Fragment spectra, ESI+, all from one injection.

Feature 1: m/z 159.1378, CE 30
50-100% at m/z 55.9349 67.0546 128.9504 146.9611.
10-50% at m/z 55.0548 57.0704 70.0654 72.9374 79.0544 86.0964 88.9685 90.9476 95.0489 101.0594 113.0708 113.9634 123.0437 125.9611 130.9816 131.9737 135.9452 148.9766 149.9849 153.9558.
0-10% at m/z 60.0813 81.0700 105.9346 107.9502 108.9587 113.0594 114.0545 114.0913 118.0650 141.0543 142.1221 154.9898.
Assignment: Reads as inorganic or metal-containing ion. The spectrum may be mixed. Eluted at 73 s.

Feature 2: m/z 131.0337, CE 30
50-100% at m/z 85.0283 [C4H5O2+ (CH2O2 lost)].
10-50% at m/z 67.8358 70.6695 85.0840 122.7071.
Assignment: The ion is C5H7O4+. This ion alone may not settle the call. The spectrum may be mixed. Eluted at 77 s.

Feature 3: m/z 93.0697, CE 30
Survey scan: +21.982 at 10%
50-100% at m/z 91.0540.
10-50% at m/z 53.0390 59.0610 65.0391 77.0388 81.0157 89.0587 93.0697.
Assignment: The ion is C7H9+. Eluted at 89 s.

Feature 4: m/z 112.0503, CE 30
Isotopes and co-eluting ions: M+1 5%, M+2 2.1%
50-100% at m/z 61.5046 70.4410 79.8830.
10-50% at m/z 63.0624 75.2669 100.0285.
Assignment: Ion formula probably C4H6N3O+. Some main peaks are unassigned, so the spectrum may be mixed. Eluted at 47 s.

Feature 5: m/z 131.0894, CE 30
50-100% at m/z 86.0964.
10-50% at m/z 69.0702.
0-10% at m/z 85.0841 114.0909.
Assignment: The ion is C6H12NO2+. Likely class: Carboxylic acids and derivatives. The selected precursor is its M+1 isotope peak. The spectrum may be mixed. Eluted at 53 s.

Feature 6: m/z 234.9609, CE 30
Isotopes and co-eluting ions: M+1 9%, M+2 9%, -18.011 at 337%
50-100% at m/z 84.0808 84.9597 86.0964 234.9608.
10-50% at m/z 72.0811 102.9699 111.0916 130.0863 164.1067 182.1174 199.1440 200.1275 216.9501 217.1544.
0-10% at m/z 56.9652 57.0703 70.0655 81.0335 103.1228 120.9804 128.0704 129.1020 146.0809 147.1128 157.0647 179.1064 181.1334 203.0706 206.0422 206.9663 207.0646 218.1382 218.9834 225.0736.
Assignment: Precursor loses H2O to 216.9501. Eluted at 42 s.

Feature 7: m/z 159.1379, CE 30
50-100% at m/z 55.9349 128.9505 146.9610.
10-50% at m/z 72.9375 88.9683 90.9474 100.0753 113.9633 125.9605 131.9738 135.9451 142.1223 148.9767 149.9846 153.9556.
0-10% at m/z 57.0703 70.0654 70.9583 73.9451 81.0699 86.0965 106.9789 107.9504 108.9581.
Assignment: The ion is C9H19O2+. May be an in-source fragment. Some main peaks are unassigned, so the spectrum may be mixed. The spectrum may be mixed. Eluted at 109 s.

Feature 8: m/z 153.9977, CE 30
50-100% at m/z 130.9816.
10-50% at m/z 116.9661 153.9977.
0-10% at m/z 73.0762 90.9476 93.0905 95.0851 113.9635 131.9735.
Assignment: Reads as inorganic or metal-containing ion. Eluted at 103 s.

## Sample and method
Mass spectrometer: Thermo Scientific Q Exactive Plus
